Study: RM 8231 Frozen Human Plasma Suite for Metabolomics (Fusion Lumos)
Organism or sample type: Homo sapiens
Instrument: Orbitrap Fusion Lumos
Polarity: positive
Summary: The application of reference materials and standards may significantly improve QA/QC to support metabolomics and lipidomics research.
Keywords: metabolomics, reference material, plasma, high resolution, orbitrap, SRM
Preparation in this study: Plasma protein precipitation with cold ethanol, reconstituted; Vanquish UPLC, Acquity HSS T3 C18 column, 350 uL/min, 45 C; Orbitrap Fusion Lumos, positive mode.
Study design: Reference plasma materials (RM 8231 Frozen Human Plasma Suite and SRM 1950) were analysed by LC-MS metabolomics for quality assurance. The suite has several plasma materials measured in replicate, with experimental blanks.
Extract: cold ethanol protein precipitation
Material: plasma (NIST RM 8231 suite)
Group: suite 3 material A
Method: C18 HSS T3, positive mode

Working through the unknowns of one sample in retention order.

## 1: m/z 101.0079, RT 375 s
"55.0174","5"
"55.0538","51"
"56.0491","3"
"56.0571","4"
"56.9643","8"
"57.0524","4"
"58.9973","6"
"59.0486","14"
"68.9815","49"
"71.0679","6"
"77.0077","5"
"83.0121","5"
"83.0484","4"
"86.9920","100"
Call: Reads as magnesium adduct ion (MgC2H5O3+). (p = 0.97)

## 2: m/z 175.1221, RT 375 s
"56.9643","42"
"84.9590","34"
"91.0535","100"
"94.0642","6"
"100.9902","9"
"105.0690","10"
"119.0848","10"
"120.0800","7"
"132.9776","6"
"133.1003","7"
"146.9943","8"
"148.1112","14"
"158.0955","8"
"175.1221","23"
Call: Ion C11H15N2+, likely [M+H]+ of C11H14N2; structure open. (p = 0.73).
Assigned peaks: 175.1221 = C11H15N2+ precursor | 158.0955 = C11H12N+ (loss of NH3) | 148.1112 = C10H14N+ (loss of HCN) | 133.1003 = C10H13+ (loss of CH2N2) | 120.0800 = C8H10N+ (loss of C3H5N) | 119.0848 = C9H11+ (loss of C2H4N2) | 105.0690 = C8H9+ (loss of C3H6N2) | 94.0642 = C6H8N+ (loss of C5H7N) | 91.0535 = C7H7+ (loss of C4H8N2)

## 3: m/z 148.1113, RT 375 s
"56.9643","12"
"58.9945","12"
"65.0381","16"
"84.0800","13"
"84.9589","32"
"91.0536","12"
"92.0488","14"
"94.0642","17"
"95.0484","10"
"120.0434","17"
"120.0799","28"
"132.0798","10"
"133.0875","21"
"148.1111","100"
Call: Best ion formula, uncertain: C10H14N+. (p = 0.89).
Assigned peaks: 148.1111 = C10H14N+ precursor | 132.0798 = C9H10N+ (loss of CH4) | 120.0799 = C8H10N+ (loss of C2H4) | 94.0642 = C6H8N+ (loss of C4H6) | 92.0488 = C6H6N+ (loss of C4H8) | 91.0536 = C7H7+ (loss of C3H7N) | 84.0800 = C5H10N+ (loss of C5H4) | 65.0381 = C5H5+ (loss of C5H9N)

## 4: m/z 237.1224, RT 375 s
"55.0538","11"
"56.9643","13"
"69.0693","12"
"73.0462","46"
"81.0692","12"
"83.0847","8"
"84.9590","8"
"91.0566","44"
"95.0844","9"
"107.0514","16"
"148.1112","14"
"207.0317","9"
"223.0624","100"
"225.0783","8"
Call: Best ion formula, uncertain: C12H17N2O3+. Another ion of the same compound would help confirm this. Some main peaks are unassigned, so the spectrum may be mixed.

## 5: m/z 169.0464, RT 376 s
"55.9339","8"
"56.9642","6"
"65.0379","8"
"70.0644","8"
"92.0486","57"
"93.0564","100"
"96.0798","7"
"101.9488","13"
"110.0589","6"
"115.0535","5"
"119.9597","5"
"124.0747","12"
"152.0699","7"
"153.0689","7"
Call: Best ion formula, uncertain: C6H10NaO4+. The call may need more than this one scan. Some main peaks are unassigned, so the spectrum may be mixed.

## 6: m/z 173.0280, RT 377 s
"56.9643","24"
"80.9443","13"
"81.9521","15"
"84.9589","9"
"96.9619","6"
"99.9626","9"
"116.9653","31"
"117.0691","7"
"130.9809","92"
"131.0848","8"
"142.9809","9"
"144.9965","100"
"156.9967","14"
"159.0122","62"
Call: Reads as inorganic or metal-containing ion. A better scan would help confirm this. (p = 0.78)

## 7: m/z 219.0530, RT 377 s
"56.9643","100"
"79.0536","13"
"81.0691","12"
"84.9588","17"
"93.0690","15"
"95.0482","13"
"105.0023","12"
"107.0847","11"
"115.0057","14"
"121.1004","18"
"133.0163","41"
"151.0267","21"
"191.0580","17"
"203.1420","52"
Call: Reads as calcium adduct ion (CaC7H15O5+). A better scan would help confirm this. (p = 0.95)

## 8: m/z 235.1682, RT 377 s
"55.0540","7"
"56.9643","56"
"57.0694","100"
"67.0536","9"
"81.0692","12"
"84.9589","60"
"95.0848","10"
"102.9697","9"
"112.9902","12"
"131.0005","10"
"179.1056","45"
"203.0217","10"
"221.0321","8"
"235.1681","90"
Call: Composition C15H23O2+; not identified further. A better scan would help confirm this. (p = 0.91).
Assigned peaks: 235.1681 = C15H23O2+ precursor | 179.1056 = C11H15O2+ (loss of C4H8) | 95.0848 = C7H11+ | 81.0692 = C6H9+ | 67.0536 = C5H7+ | 57.0694 = C4H9+ | 55.0540 = C4H7+

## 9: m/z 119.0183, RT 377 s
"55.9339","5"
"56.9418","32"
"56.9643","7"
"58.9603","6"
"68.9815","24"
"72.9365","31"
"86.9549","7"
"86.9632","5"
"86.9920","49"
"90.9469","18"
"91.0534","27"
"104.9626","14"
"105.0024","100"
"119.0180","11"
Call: Reads as inorganic or metal-containing ion. (p = 0.80)

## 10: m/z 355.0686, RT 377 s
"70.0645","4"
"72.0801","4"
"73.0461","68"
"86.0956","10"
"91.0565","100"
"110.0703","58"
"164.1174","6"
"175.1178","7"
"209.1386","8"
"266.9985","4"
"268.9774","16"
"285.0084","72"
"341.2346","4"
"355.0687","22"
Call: Reads as siloxane background ion. (p = 0.95)

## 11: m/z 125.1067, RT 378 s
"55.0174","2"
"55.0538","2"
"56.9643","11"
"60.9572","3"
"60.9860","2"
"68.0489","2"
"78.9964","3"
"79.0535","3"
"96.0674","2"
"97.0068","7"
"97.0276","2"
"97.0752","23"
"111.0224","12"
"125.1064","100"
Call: Best ion formula, uncertain: C7H13N2+. May be an in-source fragment.

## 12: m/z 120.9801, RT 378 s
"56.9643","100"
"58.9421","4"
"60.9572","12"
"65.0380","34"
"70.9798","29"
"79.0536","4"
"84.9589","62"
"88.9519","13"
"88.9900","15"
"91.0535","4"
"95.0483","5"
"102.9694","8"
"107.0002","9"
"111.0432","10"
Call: Reads as calcium adduct ion (CaCH5O4+). (p = 0.56)

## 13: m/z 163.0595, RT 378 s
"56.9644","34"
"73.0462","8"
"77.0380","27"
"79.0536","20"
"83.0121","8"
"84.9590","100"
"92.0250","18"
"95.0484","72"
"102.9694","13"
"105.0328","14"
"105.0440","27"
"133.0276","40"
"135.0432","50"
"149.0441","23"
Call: Best ion formula, uncertain: C6H11O5+. Some main peaks are unassigned, so the spectrum may be mixed.

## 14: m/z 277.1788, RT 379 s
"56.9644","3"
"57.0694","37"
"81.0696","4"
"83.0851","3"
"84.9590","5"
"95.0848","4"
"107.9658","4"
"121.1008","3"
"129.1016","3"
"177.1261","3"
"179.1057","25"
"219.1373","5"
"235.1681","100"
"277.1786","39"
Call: [M+H]+ of C17H24O3; a weak lead is (2,6-ditert-butyl-4-formylphenyl) acetate, CC(=O)Oc1c(C(C)(C)C)cc(C=O)cc1C(C)(C)C or something close to it. (p = 0.50).
Candidates for C17H24O3 [M+H]+, with the chance of each: (2,6-ditert-butyl-4-formylphenyl) acetate, CC(=O)Oc1c(C(C)(C)C)cc(C=O)cc1C(C)(C)C: 29% | (2,4-ditert-butyl-6-formylphenyl) acetate, CC(=O)Oc1c(C=O)cc(C(C)(C)C)cc1C(C)(C)C: 5% | (3,6-ditert-butyl-2-formylphenyl) acetate, CC(=O)Oc1c(C(C)(C)C)ccc(C(C)(C)C)c1C=O: 3% | CC(=O)OC=C1C=C(C(C)(C)C)C(=O)C(C(C)(C)C)=C1: 3% | none of these: 60%
Assigned peaks: 277.1786 = C17H25O3+ precursor | 235.1681 = C15H23O2+ (loss of C2H2O) | 179.1057 = C11H15O2+ (loss of C6H10O) | 95.0848 = C7H11+ | 57.0694 = C4H9+

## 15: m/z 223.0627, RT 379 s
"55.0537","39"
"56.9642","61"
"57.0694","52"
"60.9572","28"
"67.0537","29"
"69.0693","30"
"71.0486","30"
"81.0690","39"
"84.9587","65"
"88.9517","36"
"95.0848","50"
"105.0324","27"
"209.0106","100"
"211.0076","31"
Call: Fragments with one fitting formula: 95.0848 C7H11+, 81.0690 C6H9+, 71.0486 C4H7O+, 69.0693 C5H9+, 67.0537 C5H7+, 57.0694 C4H9+, 55.0537 C4H7+.

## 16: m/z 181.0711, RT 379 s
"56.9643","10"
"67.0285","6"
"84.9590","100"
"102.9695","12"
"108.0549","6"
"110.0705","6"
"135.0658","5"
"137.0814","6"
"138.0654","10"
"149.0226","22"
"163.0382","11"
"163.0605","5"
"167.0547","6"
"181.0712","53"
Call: Composition C7H9N4O2+; not identified further. A better scan would help confirm this. Some main peaks are unassigned, so the spectrum may be mixed.

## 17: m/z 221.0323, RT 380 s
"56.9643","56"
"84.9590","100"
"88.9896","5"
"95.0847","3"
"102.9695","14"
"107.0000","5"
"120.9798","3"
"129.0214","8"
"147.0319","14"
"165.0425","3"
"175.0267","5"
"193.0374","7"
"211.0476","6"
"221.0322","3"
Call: Reads as calcium adduct ion (CaC6H13O6+). (p = 0.94)

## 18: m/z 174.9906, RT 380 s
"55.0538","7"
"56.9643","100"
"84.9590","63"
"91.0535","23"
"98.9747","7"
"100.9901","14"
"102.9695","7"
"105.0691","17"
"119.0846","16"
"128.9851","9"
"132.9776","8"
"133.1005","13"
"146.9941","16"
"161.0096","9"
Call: Neutral losses: CO to 146.9941, C2H2O3 to 100.9901.

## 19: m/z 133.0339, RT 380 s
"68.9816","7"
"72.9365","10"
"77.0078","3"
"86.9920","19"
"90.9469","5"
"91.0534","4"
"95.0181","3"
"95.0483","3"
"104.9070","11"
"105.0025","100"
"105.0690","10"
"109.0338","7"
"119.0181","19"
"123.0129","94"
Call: Reads as magnesium adduct ion (MgC3H9O4+). (p = 0.97)

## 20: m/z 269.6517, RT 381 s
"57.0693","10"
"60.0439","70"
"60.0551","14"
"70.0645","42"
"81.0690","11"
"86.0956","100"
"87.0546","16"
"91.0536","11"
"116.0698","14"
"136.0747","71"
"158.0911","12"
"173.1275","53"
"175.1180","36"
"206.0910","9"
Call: Fragments with one fitting formula: 60.0439 C2H6NO+, 57.0693 C4H9+.

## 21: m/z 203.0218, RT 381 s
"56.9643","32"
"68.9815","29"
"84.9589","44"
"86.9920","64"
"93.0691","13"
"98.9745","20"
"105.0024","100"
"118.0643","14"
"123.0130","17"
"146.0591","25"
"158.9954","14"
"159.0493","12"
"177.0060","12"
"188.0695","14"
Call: Reads as calcium adduct ion (CaC6H11O5+). A better scan would help confirm this. (p = 0.86)

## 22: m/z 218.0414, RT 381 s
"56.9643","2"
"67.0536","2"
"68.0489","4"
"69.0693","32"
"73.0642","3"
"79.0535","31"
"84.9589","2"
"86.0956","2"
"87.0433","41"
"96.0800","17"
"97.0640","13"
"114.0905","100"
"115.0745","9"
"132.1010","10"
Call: Best ion formula, uncertain: C9H9NNaO4+. Another ion of the same compound would help confirm this.

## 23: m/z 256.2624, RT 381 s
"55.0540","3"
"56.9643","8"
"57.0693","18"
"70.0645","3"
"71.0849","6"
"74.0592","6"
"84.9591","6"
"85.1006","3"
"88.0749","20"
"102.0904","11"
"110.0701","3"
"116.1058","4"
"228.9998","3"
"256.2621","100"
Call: [M+H]+ of C16H33NO; probably Palmitamide, CCCCCCCCCCCCCCCC(N)=O or a near isomer. Class: Fatty Acyls. (p = 0.75).
Candidates for C16H33NO [M+H]+, with the chance of each: Palmitamide, CCCCCCCCCCCCCCCC(N)=O: 43% | none of these: 57%
Assigned peaks: 256.2621 = C16H34NO+ precursor | 116.1058 = C6H14NO+ | 102.0904 = C5H12NO+ | 88.0749 = C4H10NO+ | 85.1006 = C6H13+ | 74.0592 = C3H8NO+ | 71.0849 = C5H11+ | 70.0645 = C4H8N+ | 57.0693 = C4H9+ | 55.0540 = C4H7+

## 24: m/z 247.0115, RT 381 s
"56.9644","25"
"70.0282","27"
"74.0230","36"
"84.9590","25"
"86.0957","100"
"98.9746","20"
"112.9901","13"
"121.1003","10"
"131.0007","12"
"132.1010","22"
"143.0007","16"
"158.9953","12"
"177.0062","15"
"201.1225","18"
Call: Reads as calcium adduct ion (CaC7H11O7+). (p = 0.54)

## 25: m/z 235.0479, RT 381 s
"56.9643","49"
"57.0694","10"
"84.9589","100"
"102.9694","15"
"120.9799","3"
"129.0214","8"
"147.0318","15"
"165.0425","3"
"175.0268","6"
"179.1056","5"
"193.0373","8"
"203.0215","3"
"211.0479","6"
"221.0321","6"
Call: Reads as calcium adduct ion (CaC7H15O6+). (p = 0.80)

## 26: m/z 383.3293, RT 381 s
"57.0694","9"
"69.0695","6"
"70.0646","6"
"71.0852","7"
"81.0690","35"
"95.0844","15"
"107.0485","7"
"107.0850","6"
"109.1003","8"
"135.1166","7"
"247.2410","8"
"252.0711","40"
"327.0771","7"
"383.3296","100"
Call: Fragments with one fitting formula: 109.1003 C8H13+, 107.0850 C8H11+, 107.0485 C7H7O+, 95.0844 C7H11+, 81.0690 C6H9+, 71.0852 C5H11+, 70.0646 C4H8N+, 69.0695 C5H9+, 57.0694 C4H9+.

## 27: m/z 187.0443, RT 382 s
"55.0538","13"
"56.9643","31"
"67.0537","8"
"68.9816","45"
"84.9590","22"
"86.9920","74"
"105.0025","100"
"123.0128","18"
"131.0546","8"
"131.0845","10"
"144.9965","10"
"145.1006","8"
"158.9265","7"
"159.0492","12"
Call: Neutral losses: CO to 159.0492, C3H6 to 144.9965.

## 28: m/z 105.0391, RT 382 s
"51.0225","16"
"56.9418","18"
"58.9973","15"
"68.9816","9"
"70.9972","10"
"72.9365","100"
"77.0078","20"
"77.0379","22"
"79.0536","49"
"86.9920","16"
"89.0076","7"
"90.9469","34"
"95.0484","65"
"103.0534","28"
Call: Neutral losses: C2H4 to 77.0078, C2H6O to 58.9973.

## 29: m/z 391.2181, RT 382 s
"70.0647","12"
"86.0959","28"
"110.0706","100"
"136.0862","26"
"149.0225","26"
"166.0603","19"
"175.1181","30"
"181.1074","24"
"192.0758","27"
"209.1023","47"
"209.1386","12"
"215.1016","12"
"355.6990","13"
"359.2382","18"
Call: Fragments with one fitting formula: 136.0862 C7H10N3+, 110.0706 C5H8N3+, 86.0959 C5H12N+, 70.0647 C4H8N+. Commonly read as 110.0706 (histidine immonium), 86.0959 (leucine or isoleucine immonium), though other structures fit.
